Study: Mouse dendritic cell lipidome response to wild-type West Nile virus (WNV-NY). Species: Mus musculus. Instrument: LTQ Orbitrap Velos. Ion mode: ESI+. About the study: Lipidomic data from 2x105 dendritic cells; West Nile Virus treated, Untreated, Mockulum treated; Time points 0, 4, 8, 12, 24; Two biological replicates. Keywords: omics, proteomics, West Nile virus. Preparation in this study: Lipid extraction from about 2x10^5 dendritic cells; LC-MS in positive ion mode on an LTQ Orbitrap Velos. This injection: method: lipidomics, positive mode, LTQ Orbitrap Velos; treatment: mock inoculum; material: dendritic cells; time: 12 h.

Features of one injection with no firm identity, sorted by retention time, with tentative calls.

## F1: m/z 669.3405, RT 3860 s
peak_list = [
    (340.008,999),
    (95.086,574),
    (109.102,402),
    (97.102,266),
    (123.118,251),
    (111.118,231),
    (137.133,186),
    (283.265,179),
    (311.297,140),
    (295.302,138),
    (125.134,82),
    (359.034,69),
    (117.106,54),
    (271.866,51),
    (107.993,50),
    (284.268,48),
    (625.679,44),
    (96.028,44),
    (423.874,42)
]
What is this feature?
Fragments with one fitting formula: 137.133 C10H17+, 125.134 C9H17+, 123.118 C9H15+, 111.118 C8H15+, 109.102 C8H13+, 97.102 C7H13+, 95.086 C7H11+.

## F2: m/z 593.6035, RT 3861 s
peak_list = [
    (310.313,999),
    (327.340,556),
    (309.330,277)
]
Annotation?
Likely CCCCCCCCCCCCCCCCCC(=O)NCCNC(=O)CCCCCCCCCCCCCCCCC or a close isomer (C38H76N2O2, [M+H]+).
Ranked candidates for C38H76N2O2 [M+H]+: CCCCCCCCCCCCCCCCCC(=O)NCCNC(=O)CCCCCCCCCCCCCCCCC, p=0.75; other, p=0.25
Fragment ions: 309.330: C20H41N2+; 310.313: C20H40NO+; 327.340: C20H43N2O+

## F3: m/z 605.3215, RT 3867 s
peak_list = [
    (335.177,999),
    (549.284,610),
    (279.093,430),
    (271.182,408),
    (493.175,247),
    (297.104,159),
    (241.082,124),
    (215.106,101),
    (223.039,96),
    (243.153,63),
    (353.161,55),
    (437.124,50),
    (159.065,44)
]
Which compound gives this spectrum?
Likely Bis (2,4-di-tert-butylphenyl) pentaerythritol diphosphite, CC(C)(C)c1ccc(OP2OCC3(CO2)COP(Oc2ccc(C(C)(C)C)cc2C(C)(C)C)OC3)c(C(C)(C)C)c1 (C33H50O6P2, [M+H]+). A better scan would help confirm this.
Ranked candidates for C33H50O6P2 [M+H]+: Bis (2,4-di-tert-butylphenyl) pentaerythritol diphosphite, CC(C)(C)c1ccc(OP2OCC3(CO2)COP(Oc2ccc(C(C)(C)C)cc2C(C)(C)C)OC3)c(C(C)(C)C)c1, p=0.73; other, p=0.27
Fragment ions: 279.093: C11H21O4P2+; 297.104: C11H23O5P2+; 335.177: C12H33O6P2+

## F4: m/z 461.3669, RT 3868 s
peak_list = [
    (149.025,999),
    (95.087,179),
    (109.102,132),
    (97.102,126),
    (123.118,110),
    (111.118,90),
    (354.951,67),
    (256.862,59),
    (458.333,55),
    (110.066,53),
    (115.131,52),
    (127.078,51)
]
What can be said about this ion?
Ion C29H49O4+, likely [M+H]+ of C29H48O4; structure open.
Ranked candidates for C29H48O4 [M+H]+: 1-O-decyl 2-O-undecyl benzene-1,2-dicarboxylate, CCCCCCCCCCCOC(=O)c1ccccc1C(=O)OCCCCCCCCCC, p=0.19; 2-henicosoxycarbonylbenzoic acid, CCCCCCCCCCCCCCCCCCCCCOC(=O)c1ccccc1C(=O)O, p=0.07; 1-O-decyl 2-O-(9-methyldecyl) benzene-1,2-dicarboxylate, CCCCCCCCCCOC(=O)c1ccccc1C(=O)OCCCCCCCCC(C)C, p=0.03; other, p=0.71
Fragment ions: 95.087: C7H11+; 97.102: C7H13+; 109.102: C8H13+; 111.118: C8H15+; 123.118: C9H15+; 149.025: C8H5O3+

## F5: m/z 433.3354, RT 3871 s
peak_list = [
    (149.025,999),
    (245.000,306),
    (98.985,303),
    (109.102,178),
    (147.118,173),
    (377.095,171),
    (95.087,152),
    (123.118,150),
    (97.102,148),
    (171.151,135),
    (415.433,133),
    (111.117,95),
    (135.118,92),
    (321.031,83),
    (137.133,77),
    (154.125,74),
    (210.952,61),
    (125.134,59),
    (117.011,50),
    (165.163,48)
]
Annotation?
Fragments with one fitting formula: 171.151 C9H19N2O+, 154.125 C9H16NO+, 147.118 C11H15+, 137.133 C10H17+, 135.118 C10H15+, 125.134 C9H17+, 123.118 C9H15+, 111.117 C8H15+, 109.102 C8H13+, 97.102 C7H13+, 95.087 C7H11+.

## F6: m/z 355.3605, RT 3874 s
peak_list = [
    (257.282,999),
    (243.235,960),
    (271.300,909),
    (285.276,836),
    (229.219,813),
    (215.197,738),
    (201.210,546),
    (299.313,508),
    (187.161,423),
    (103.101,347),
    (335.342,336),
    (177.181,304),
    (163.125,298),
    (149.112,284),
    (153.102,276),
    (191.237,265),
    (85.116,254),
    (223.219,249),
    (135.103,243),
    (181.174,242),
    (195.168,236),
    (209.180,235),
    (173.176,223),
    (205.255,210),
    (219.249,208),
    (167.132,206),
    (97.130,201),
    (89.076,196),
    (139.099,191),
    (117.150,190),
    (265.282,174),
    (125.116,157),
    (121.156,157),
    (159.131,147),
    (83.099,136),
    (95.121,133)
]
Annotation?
The ion is C23H47O2+. A better scan would help confirm this. Much of the strong signal is not assigned to this ion.

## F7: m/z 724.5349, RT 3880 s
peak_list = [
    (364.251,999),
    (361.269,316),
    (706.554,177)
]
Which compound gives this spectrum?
The ion is C41H75NO7P+. Likely class: Glycerophospholipids. A better scan would help confirm this.
Fragment ions: 364.251: C21H34NO4+

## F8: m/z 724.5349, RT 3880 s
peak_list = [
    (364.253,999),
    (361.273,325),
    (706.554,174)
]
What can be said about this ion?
Tentative composition C41H75NO7P+.
Fragment ions: 364.253: C21H34NO4+

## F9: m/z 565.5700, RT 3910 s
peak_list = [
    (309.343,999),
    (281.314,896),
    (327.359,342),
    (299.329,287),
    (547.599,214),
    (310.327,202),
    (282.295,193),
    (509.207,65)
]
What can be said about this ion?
The ion is C36H73N2O2+. A better scan would help confirm this.

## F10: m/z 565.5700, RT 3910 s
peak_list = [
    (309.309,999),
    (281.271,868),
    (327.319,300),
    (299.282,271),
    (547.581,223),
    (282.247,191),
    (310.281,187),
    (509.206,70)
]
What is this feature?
The ion is C36H73N2O2+. A better scan would help confirm this. Much of the strong signal is not assigned to this ion.

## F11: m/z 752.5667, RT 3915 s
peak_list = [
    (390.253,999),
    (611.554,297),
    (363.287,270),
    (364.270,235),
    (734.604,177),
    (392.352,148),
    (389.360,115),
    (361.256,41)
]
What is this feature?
Tentative composition C43H79NO7P+.

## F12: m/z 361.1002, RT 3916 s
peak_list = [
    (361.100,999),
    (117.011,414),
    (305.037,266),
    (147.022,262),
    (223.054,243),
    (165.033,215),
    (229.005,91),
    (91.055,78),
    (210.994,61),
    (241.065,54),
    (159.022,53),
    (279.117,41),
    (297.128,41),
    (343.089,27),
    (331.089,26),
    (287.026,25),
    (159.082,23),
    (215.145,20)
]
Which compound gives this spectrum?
Likely calcium adduct ion: CaC17H21O6+.

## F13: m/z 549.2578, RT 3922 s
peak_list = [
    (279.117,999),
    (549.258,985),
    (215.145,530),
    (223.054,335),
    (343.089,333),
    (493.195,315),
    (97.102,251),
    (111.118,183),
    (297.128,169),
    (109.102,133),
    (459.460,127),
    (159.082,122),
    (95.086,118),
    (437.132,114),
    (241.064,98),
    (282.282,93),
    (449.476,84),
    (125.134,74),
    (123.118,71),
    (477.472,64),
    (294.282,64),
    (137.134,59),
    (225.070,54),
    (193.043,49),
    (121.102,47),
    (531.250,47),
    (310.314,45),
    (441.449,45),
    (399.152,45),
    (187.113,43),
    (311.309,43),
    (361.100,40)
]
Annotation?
Ion C29H43O6P2+, likely [M+H]+ of C29H42O6P2; structure open.
Ranked candidates for C29H42O6P2 [M+H]+: CC(C)(C)c1ccc(OP2OCC3(CO2)COP(Oc2ccc(C(C)(C)C)cc2C(C)(C)C)OC3)cc1, p=0.29; CC(C)(C)c1ccc(OP2OCC3(COP(Oc4ccccc4C(C)(C)C)OC3)CO2)c(C(C)(C)C)c1, p=0.15; other, p=0.56
Fragment ions: 95.086: C7H11+; 97.102: C7H13+; 109.102: C8H13+; 111.118: C8H15+; 121.102: C9H13+; 123.118: C9H15+; 125.134: C9H17+; 137.134: C10H17+; 159.082: C11H11O+; 187.113: C13H15O+; 215.145: C15H19O+; 223.054: C11H12O3P+; 225.070: C11H14O3P+; 279.117: C15H20O3P+; 343.089: C15H21O5P2+; 361.100: C15H23O6P2+; 399.152: C19H29O5P2+; 437.132: C21H27O6P2+; 493.195: C25H35O6P2+ loss of C4H8; 549.258: C29H43O6P2+ precursor

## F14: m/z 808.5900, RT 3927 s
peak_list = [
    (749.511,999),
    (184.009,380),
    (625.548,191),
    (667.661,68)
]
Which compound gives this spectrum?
Tentative composition C44H84NNaO8P+.

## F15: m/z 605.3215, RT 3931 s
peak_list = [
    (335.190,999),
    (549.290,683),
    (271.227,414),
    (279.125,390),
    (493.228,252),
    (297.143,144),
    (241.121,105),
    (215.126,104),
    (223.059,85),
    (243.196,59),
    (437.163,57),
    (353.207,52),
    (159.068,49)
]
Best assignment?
The ion is C33H51O6P2+. A better scan would help confirm this.

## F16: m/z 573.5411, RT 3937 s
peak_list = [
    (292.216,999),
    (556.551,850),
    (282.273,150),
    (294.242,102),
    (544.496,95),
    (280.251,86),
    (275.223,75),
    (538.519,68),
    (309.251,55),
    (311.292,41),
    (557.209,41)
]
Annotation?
The ion is C37H69N2O2+. A better scan would help confirm this.
